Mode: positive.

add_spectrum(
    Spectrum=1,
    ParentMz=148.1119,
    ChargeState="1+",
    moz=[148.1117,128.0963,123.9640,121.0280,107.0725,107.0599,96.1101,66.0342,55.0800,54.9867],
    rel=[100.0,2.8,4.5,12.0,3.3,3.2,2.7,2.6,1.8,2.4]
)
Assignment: Best ion formula, uncertain: C10H14N+. RT = 7.3 min

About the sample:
Source: Rattus
Acquired on: Q Exactive
Preparation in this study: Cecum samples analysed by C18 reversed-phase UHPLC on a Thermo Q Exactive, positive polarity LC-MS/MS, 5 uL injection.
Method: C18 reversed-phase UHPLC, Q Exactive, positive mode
Material: cecum
Study: SEED - Rat Cecum
Keywords: SEED, CMI, rat, cecum
